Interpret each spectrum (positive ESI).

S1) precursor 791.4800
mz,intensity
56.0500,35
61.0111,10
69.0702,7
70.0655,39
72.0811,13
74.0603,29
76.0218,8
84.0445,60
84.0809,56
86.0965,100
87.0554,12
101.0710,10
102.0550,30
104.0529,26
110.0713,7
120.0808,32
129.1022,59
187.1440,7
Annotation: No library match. No confident formula. Low-mass fragments fit 129.1022 C6H13N2O+, 120.0808 C8H10N+, 110.0713 C5H8N3+, 102.0550 C4H8NO2+, 101.0710 C4H9N2O+, 87.0554 C3H7N2O+, 86.0965 C5H12N+, 84.0809 C5H10N+, 84.0445 C4H6NO+, 74.0603 C3H8NO+, 72.0811 C4H10N+, 70.0655 C4H8N+, 69.0702 C5H9+, 56.0500 C3H6N+. Often a marker: 120.0808 (phenylalanine immonium), 86.0965 (leucine or isoleucine immonium), 84.0809 (lysine or pipecolate immonium); isomers are possible. Observed at 4.0 min.

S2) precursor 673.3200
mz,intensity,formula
55.0547,7,C4H7+
56.0500,8,C3H6N+
60.0448,9,C2H6NO+
70.0655,100,C4H8N+
72.0811,32,C4H10N+
74.0603,8,C3H8NO+
83.0605,5,C4H7N2+
84.0445,37,C4H6NO+
84.0809,37,C5H10N+
86.0965,51,C5H12N+
87.0554,7,C3H7N2O+
102.0550,10,C4H8NO2+
110.0713,33,C5H8N3+
120.0808,29,C8H10N+
129.1022,28,C6H13N2O+
130.0651,11,C9H8N+
136.0758,17,C8H10NO+
159.0916,13,C10H11N2+
Annotation: Best ion formula, uncertain: C32H45N6O10+. This ion alone may not settle the call. Observed at 4.5 min.

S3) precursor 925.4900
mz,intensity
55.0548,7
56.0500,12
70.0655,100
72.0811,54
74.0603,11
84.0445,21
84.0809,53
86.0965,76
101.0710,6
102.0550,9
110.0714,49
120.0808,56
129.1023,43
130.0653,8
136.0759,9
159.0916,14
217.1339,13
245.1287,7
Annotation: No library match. No confident formula. Low-mass fragments fit 159.0916 C10H11N2+, 136.0759 C8H10NO+, 130.0653 C9H8N+, 129.1023 C6H13N2O+, 120.0808 C8H10N+, 110.0714 C5H8N3+, 102.0550 C4H8NO2+, 101.0710 C4H9N2O+, 86.0965 C5H12N+, 84.0809 C5H10N+, 84.0445 C4H6NO+, 74.0603 C3H8NO+, 72.0811 C4H10N+, 70.0655 C4H8N+, 56.0500 C3H6N+, 55.0548 C4H7+. Often a marker: 120.0808 (phenylalanine immonium), 110.0714 (histidine immonium), 86.0965 (leucine or isoleucine immonium); isomers are possible. Observed at 4.5 min.

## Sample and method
Organism or sample type: Mus musculus
Mass spectrometer: Q Exactive
Extract: methanol-water (1:1)
Method: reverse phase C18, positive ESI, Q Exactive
Material: liver
Dataset: ABX 3D Mouse Plates 1-16
MassIVE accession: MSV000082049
